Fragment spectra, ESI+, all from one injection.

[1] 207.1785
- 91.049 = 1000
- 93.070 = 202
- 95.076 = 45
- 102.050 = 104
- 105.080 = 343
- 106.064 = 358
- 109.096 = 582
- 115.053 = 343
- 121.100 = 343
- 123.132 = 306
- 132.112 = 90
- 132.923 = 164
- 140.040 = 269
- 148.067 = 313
Fragments with one fitting formula: 132.112 C5H14N3O+. No formula scored well. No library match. Observed at 1082 s.

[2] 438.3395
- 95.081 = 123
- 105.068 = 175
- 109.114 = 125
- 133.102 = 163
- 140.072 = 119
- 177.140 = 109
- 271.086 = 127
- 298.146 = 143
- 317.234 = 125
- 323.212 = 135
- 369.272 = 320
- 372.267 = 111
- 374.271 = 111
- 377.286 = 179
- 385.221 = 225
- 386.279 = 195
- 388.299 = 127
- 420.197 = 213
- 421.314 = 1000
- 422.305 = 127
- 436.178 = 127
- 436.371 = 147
Losses from the precursor: NH3 to 421.314. No formula scored well. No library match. Observed at 1081 s.

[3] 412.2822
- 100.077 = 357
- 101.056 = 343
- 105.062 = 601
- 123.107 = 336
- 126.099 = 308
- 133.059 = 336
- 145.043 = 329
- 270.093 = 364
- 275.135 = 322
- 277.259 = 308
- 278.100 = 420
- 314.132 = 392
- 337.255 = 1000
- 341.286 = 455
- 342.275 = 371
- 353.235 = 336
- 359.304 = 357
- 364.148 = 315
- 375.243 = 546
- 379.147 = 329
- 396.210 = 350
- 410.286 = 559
Tentative composition C26H38NO3+. This ion alone may not settle the call. Some main peaks are unassigned, so the spectrum may be mixed. Observed at 1033 s.

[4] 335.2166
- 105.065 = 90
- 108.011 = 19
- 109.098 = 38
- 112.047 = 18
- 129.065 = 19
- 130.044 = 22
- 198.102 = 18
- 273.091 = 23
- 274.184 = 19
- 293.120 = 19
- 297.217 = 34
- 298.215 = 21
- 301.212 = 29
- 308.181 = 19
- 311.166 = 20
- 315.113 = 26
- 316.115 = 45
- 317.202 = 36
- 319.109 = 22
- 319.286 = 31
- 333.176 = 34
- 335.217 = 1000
Tentative composition C18H32NaO4+. This ion alone may not settle the call. Observed at 1058 s.

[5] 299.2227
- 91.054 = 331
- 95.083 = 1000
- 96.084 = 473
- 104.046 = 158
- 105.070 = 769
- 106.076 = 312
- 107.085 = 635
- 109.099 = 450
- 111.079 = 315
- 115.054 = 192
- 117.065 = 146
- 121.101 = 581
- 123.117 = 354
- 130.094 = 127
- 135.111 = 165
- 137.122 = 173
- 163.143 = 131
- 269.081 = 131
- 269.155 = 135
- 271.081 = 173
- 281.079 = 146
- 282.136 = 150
Fragments with one fitting formula: 123.117 C9H15+, 107.085 C8H11+. No formula scored well. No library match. Observed at 1048 s.

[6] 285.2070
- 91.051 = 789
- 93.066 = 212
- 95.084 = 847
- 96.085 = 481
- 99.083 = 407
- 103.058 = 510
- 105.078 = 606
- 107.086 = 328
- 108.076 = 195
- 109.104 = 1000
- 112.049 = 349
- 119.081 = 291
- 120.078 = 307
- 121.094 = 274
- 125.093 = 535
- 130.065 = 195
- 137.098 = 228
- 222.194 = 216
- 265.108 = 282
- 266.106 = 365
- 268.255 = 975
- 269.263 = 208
Fragments with one fitting formula: 130.065 C9H8N+, 107.086 C8H11+. Possible markers: 130.065 (indole methylene). No formula scored well. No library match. Observed at 957 s.

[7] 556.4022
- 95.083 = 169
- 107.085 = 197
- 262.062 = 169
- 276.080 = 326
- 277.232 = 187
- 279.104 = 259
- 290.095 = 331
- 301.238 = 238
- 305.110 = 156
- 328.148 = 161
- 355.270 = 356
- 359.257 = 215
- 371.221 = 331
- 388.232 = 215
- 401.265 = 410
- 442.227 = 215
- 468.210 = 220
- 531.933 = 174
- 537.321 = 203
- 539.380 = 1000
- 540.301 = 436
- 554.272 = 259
No formula scored well. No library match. Observed at 1025 s.

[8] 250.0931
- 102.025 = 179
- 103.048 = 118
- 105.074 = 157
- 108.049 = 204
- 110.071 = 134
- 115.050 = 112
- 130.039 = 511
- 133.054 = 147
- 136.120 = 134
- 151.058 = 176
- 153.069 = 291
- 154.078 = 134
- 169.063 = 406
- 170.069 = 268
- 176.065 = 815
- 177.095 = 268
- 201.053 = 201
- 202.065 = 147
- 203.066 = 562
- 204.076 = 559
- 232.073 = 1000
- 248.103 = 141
Fragments with one fitting formula: 103.048 C3H7N2O2+. No formula scored well. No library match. Observed at 1040 s.

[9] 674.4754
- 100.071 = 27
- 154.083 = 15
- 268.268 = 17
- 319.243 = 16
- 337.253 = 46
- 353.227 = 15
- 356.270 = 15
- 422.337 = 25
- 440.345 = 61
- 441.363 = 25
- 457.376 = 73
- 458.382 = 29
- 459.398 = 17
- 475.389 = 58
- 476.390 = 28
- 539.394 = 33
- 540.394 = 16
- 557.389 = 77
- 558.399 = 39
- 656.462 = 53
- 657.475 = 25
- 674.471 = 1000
Losses from the precursor: H2O to 656.462. Ranked ion formulas (unconfirmed): C43H64NO5+ (88% of fragment height); C38H64N3O7+ (92% of fragment height). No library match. Observed at 1005 s.

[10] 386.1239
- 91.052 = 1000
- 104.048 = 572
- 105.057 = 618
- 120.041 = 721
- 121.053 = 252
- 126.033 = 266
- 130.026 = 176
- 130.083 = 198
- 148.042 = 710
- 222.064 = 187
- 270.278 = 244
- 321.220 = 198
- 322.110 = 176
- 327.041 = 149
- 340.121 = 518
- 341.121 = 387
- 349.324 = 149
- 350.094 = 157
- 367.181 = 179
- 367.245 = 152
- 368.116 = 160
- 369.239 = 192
Tentative composition C20H20NO7+. Observed at 962 s.

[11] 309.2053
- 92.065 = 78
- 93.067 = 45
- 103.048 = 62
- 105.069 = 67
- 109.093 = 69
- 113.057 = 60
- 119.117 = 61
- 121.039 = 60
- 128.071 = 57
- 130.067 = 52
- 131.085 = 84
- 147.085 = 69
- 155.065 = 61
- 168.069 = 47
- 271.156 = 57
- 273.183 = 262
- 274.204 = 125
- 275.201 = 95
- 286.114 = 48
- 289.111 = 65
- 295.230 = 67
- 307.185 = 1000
Losses from the precursor: 2 H2O to 273.183. Fragments with one fitting formula: 119.117 C5H15N2O+. No formula scored well. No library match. Observed at 971 s.

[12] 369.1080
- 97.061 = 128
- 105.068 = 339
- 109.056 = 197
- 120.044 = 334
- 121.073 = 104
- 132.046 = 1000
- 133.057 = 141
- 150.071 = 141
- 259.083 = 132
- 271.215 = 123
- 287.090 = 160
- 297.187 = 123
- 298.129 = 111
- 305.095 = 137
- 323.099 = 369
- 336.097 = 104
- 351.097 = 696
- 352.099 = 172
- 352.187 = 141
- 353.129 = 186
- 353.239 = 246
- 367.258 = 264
Losses from the precursor: H2O to 351.097, CH2O2 to 323.099. No formula scored well. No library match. Observed at 980 s.

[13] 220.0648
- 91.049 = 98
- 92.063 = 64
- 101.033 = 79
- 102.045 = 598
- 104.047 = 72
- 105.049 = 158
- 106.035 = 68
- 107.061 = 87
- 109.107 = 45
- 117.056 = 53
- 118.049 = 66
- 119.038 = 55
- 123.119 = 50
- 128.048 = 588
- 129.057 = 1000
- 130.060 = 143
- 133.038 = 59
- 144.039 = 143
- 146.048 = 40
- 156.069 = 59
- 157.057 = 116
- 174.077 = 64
Ranked ion formulas (unconfirmed): C9H10N5S+ (60% of fragment height). The first would be C9H9N5S as [M+H]+. Assuming C9H10N5S+: peaks explained: 174.077 C8H8N5+, 107.061 C6H7N2+. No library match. Observed at 1064 s.

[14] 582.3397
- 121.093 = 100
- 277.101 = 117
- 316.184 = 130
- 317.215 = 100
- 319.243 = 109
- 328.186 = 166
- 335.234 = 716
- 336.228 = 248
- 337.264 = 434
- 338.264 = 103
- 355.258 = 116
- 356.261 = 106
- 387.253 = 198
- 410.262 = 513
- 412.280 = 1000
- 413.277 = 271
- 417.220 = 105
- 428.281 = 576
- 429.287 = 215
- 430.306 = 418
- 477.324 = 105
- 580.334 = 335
Ranked ion formulas (unconfirmed): C27H53NO10P+ (94% of fragment height). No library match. Observed at 1025 s.

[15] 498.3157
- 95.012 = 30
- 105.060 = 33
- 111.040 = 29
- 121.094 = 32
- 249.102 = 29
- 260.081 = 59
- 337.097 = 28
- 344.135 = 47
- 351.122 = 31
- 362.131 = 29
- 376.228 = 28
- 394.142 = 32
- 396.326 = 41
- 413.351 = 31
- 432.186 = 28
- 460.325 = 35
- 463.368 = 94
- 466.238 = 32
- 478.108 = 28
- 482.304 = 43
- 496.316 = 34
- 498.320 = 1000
Tentative composition C28H45NNaO5+. This ion alone may not settle the call. Observed at 1064 s.

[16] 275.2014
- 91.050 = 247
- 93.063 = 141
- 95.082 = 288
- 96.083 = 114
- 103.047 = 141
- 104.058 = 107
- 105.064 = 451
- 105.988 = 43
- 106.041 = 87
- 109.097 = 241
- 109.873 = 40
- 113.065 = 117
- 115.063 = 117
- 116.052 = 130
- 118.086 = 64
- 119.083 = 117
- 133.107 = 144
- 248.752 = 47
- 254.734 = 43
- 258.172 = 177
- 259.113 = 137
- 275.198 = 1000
Ion formula C18H27O2+; adduct and structure open. Possibly formed in the source. Some main peaks are unassigned, so the spectrum may be mixed. Observed at 1073 s.

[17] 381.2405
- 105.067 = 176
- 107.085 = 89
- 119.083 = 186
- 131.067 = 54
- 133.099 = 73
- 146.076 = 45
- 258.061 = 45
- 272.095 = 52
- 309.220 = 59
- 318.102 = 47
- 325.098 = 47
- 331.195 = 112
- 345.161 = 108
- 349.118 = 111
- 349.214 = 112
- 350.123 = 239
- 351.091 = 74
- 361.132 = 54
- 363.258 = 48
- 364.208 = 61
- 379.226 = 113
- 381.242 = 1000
Losses from the precursor: CH4O to 349.214. No formula scored well. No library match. Observed at 1019 s.

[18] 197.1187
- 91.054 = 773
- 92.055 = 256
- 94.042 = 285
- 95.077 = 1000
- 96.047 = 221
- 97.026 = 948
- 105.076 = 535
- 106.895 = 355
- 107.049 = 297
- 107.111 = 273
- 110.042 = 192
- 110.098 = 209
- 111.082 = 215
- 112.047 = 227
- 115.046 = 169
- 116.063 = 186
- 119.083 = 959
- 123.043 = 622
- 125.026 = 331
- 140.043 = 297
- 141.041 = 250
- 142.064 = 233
Fragments with one fitting formula: 111.082 C7H11O+, 91.054 C7H7+. Possible markers: 91.054 (benzyl or tropylium). No formula scored well. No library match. Observed at 1057 s.

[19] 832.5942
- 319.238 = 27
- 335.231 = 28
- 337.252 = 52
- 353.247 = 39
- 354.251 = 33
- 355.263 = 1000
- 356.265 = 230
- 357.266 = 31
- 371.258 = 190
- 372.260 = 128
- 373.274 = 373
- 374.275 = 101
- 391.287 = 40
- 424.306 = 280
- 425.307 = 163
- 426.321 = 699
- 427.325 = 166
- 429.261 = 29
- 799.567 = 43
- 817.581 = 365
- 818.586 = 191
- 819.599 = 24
Tentative composition C48H82NO10+. Likely class: Steroids and steroid derivatives. Observed at 1001 s.
Assigned peaks: 337.252: C24H33O+; 355.263: C24H35O2+; 371.258: C24H35O3+; 373.274: C24H37O3+; 424.306: C24H42NO5+; 426.321: C24H44NO5+

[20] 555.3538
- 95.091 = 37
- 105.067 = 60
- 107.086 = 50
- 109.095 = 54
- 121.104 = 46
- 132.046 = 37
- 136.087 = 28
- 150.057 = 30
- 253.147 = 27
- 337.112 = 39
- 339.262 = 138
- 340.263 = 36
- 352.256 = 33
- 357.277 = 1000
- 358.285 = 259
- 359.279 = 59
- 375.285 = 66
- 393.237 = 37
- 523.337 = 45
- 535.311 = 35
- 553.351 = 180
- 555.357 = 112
Tentative composition C26H47N6O7+. This spectrum alone may not be enough to confirm it. Observed at 983 s.
Assigned peaks: 105.067: C3H9N2O2+; 107.086: C8H11+; 358.285: C22H36N3O+ (loss of C4H11N3O6); 375.285: C20H35N6O+ (loss of C6H12O6)

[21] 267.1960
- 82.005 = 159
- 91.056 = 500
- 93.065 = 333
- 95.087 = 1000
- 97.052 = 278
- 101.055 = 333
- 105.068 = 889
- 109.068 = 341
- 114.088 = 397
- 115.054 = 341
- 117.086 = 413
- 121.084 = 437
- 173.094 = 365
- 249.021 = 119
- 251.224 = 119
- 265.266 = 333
Fragments with one fitting formula: 121.084 C5H13O3+, 95.087 C7H11+. No formula scored well. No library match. Observed at 1078 s.

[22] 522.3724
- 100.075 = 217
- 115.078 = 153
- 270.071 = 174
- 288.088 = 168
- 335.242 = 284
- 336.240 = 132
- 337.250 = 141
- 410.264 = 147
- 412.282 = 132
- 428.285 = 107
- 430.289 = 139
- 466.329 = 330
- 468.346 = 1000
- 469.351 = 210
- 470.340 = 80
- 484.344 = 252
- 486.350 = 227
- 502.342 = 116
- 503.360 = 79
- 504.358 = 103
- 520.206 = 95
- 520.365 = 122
Losses from the precursor: H2O to 504.358, 2 H2O to 486.350. Ranked ion formulas (unconfirmed): C29H52N3O3S+ (78% of fragment height). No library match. Observed at 1028 s.

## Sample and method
Sample origin: Bacteria (unidentified marine isolate)
Instrument: micrOTOF-Q II
Study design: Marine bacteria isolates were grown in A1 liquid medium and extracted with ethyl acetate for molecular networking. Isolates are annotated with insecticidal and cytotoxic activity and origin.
This injection: material: bacterial culture extract; method: C18 reverse phase, ESI positive, micrOTOF-Q II; insecticidal activity class: C; extract: ethyl acetate; medium: A1 liquid medium
Title: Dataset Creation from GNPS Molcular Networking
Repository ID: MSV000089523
